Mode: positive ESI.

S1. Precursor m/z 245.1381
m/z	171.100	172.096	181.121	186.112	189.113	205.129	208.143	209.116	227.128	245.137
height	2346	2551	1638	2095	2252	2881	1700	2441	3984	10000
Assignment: Tentative composition C12H21O5+. Eluted at 202 s.

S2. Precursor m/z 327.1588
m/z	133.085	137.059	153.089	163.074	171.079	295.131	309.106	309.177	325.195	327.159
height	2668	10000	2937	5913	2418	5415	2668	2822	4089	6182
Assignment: Likely formula C20H22O4 ([M+H]+, ion C20H23O4+). Some main peaks are unassigned, so the spectrum may be mixed. Eluted at 200 s.

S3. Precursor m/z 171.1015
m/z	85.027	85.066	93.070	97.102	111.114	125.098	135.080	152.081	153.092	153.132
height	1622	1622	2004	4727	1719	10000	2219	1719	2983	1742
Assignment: Likely formula C9H14O3 ([M+H]+, ion C9H15O3+). Eluted at 197 s.

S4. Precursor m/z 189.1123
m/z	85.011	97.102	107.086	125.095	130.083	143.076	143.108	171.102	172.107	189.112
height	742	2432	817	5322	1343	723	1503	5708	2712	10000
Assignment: Composition C9H17O4+; not identified further. Eluted at 197 s.

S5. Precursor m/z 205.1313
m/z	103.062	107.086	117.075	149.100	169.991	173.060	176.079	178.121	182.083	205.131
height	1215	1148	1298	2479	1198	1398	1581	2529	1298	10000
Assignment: Composition C10H18N2NaO+; not identified further. This ion alone may not settle the call. Eluted at 194 s.

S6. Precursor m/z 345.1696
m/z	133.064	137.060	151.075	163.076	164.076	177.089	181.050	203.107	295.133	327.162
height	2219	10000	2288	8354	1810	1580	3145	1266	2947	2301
annotation	C9H9O+	C8H9O2+	C9H11O2+ loss of C11H14O3	C10H11O2+ loss of C10H14O3	-	-	C9H9O4+ loss of C11H16O	C13H15O2+ loss of C7H10O3	C19H19O3+ loss of CH6O2	-
Assignment: Tentatively Secoisolariciresinol, COc1cc(CC(CO)C(CO)Cc2ccc(O)c(OC)c2)ccc1O (C20H26O6, [M+H-H2O]+). Class: Dibenzylbutane lignans. Eluted at 199 s.
Chance of each structure: Secoisolariciresinol, COc1cc(CC(CO)C(CO)Cc2ccc(O)c(OC)c2)ccc1O as [M+H-H2O]+ (0.57); 3,4-Divanillyltetrahydrofuran, COc1cc(CC2COCC2Cc2ccc(O)c(OC)c2)ccc1O as [M+H]+ (0.20); other (0.23)

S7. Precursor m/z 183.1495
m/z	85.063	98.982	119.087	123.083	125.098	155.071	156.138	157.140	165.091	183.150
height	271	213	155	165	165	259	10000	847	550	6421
annotation	-	-	-	-	-	-	C9H18NO+ loss of HCN	-	-	precursor
Assignment: Likely formula C10H18N2O ([M+H]+, ion C10H19N2O+). This scan alone may not settle the call. Eluted at 206 s.

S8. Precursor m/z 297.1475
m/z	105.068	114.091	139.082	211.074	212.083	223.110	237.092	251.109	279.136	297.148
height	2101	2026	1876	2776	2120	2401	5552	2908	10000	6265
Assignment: Composition C19H21O3+; not identified further. This scan alone may not settle the call. Eluted at 194 s.

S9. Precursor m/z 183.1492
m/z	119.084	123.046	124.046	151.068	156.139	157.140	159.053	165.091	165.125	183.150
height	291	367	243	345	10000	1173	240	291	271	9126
annotation	-	-	-	-	C9H18NO+ loss of HCN	-	-	-	-	precursor
Assignment: Likely formula C10H18N2O ([M+H]+, ion C10H19N2O+). This scan alone may not settle the call. Eluted at 196 s.

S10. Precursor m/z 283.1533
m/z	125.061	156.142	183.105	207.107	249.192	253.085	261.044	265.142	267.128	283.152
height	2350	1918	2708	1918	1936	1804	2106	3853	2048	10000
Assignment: Tentative composition C15H23O5+. This scan alone may not settle the call. Some main peaks are unassigned, so the spectrum may be mixed. Eluted at 205 s.

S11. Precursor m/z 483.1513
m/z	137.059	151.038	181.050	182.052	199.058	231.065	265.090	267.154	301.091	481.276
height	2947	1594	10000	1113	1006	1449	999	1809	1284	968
annotation	C8H9O2+	-	C9H9O4+	-	-	C13H11O4+	-	-	C13H17O8+ loss of C9H10O4	-
Assignment: Likely formula C22H26O12 ([M+H]+, ion C22H27O12+). Class: Tannins. This scan alone may not settle the call. Eluted at 197 s.
Chance of each structure for C22H26O12 [M+H]+: 4-Hydroxy-2-methoxyphenol 1-O-(6-O-syringoyl)glucoside, COc1cc(O)ccc1OC1OC(COC(=O)c2cc(OC)c(O)c(OC)c2)C(O)C(O)C1O (0.18); COc1cc(OC2OC(COC(=O)c3cc(OC)c(O)c(OC)c3)C(O)C(O)C2O)ccc1O (0.10); other (0.72)

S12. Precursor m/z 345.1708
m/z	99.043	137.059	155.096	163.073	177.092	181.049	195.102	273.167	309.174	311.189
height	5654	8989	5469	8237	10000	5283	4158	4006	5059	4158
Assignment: Likely formula C20H24O5 ([M+H]+, ion C20H25O5+). Eluted at 203 s.

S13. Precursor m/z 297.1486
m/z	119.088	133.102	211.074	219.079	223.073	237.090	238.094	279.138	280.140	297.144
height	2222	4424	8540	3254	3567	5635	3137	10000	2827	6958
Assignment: Losses from the precursor: H2O to 279.138. Low-mass fragments fit 133.102 C10H13+. Eluted at 212 s.

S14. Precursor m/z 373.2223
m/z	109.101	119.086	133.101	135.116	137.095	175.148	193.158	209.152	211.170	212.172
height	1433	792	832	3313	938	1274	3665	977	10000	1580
annotation	C8H13+	C9H11+	C10H13+	C10H15+	-	C13H19+ loss of C6H14O7	C13H21O+ loss of C6H12O6	C13H21O2+ loss of C6H12O5	C13H23O2+ loss of C6H10O5	-
Assignment: [M+H]+ of C19H32O7; a weak lead is CC1=C(CCC(C)OC2OC(CO)C(O)C(O)C2O)C(C)(C)CC(=O)C1 or something close to it. Class: Fatty Acyls. Eluted at 206 s.
Chance of each structure for C19H32O7 [M+H]+: CC1=C(CCC(C)OC2OC(CO)C(O)C(O)C2O)C(C)(C)CC(=O)C1 (0.55); other (0.45)

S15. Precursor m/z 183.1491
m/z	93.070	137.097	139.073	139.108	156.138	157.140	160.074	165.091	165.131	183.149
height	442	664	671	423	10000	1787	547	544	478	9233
annotation	C7H9+ loss of C3H10N2O	C9H13O+ loss of CH6N2	-	-	C9H18NO+ loss of HCN	-	-	-	-	precursor
Assignment: Tentative composition C10H19N2O+. Eluted at 195 s.

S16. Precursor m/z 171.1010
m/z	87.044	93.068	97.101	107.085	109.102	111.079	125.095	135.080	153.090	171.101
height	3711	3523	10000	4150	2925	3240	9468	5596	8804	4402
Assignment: Composition C9H15O3+; not identified further. Eluted at 198 s.

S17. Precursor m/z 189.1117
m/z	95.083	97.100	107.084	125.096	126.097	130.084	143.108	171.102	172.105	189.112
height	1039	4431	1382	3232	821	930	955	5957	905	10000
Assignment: Composition C9H17O4+; not identified further. Eluted at 198 s.

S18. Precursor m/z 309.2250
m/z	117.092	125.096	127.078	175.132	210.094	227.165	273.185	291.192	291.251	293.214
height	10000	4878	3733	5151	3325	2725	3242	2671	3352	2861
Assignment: Low-mass fragments fit 125.096 C8H13O+. Eluted at 213 s.

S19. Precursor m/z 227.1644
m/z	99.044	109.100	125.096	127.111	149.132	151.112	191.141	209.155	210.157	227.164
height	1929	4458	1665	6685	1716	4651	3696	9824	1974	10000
annotation	C5H7O2+ loss of C8H16O	-	C8H13O+ loss of C5H10O2	C8H15O+ loss of C5H8O2	C11H17+ loss of C2H6O3	C10H15O+ loss of C3H8O2	-	C13H21O2+ loss of H2O	-	precursor
Assignment: Likely formula C13H22O3 ([M+H]+, ion C13H23O3+). Eluted at 200 s.
Chance of each structure for C13H22O3 [M+H]+: 6,6-dimethyl-2,5,10-undecanetrione, CC(=O)CCCC(C)(C)C(=O)CCC(C)=O (0.19); other (0.81)

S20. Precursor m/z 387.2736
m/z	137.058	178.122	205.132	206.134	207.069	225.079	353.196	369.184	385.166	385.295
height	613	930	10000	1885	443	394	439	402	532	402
annotation	-	C11H16NO+	C10H18N2NaO+ loss of C10H18N2O	-	-	-	-	-	-	-
Assignment: Composition C20H36N4NaO2+; not identified further. This scan alone may not settle the call. Eluted at 213 s.

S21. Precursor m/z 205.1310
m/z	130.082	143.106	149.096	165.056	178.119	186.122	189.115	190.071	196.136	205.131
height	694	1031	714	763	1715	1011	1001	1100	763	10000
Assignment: Composition C10H18N2NaO+; not identified further. This ion alone may not settle the call. Eluted at 195 s.

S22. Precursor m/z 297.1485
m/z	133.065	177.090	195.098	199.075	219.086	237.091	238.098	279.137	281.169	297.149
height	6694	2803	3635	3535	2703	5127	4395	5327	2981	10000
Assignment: Composition C19H21O3+; not identified further. Eluted at 209 s.

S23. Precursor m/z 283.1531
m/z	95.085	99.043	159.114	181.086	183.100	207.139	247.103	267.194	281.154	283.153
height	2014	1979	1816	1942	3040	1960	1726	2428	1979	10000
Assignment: Tentative composition C15H23O5+. This scan alone may not settle the call. Some main peaks are unassigned, so the spectrum may be mixed. Eluted at 208 s.

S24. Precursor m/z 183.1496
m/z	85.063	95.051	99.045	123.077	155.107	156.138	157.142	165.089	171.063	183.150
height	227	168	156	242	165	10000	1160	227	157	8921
annotation	-	-	-	-	-	C9H18NO+ loss of HCN	-	-	-	precursor
Assignment: Likely formula C10H18N2O ([M+H]+, ion C10H19N2O+). This scan alone may not settle the call. Eluted at 207 s.

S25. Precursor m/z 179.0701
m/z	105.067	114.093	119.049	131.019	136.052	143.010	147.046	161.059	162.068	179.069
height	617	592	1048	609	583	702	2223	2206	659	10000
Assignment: Losses from the precursor: H2O to 161.059, C2H4O2 to 119.049. Eluted at 204 s.

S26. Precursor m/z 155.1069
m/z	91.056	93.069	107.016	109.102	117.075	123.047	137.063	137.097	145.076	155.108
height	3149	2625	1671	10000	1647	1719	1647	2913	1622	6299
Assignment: Composition C9H15O2+; not identified further. Eluted at 212 s.

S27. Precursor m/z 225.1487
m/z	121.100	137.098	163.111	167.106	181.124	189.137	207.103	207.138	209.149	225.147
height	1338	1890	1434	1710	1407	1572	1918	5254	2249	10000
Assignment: Losses from the precursor: H2O to 207.138. Eluted at 209 s.

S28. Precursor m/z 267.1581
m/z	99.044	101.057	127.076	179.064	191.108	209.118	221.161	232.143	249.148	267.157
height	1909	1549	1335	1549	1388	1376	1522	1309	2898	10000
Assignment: Tentative composition C15H23O4+. Eluted at 210 s.

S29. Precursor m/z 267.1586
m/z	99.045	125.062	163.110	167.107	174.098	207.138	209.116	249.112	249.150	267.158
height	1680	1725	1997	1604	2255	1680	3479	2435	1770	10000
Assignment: Tentative composition C15H23O4+. Eluted at 212 s.

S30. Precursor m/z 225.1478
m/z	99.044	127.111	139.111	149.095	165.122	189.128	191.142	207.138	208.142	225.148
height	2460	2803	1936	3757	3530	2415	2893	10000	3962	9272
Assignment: Tentative composition C13H21O3+. Eluted at 208 s.

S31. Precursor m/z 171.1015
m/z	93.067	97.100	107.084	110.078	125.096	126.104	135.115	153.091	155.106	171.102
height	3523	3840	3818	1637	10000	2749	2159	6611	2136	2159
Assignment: Composition C9H15O3+; not identified further. Eluted at 201 s.

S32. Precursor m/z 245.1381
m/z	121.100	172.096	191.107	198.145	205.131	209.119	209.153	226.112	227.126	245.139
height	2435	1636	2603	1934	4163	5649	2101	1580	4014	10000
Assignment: Tentative composition C12H21O5+. Eluted at 211 s.

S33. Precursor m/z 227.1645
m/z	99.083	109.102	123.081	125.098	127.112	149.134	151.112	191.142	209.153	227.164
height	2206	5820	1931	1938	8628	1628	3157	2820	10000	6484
annotation	-	C8H13+ loss of C5H10O3	C8H11O+ loss of C5H12O2	-	C8H15O+ loss of C5H8O2	-	C10H15O+ loss of C3H8O2	C13H19O+ loss of 2 H2O	C13H21O2+ loss of H2O	precursor
Assignment: Likely formula C13H22O3 ([M+H]+, ion C13H23O3+). Eluted at 199 s.
Chance of each structure for C13H22O3 [M+H]+: 6,6-dimethyl-2,5,10-undecanetrione, CC(=O)CCCC(C)(C)C(=O)CCC(C)=O (0.19); other (0.81)

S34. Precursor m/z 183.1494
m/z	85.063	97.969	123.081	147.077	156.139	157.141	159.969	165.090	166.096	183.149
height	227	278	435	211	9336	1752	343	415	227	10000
annotation	-	-	C8H11O+ loss of C2H8N2	-	C9H18NO+ loss of HCN	-	-	-	-	precursor
Assignment: Composition C10H19N2O+; not identified further. This scan alone may not settle the call. Eluted at 203 s.

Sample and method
Listed for the study as a whole: Homo sapiens, environmental samples
Mass spectrometer: maXis
Preparation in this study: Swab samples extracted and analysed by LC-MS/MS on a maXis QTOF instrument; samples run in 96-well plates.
Material: house wall surface
Title: Amazon skin and environmental samples
Repository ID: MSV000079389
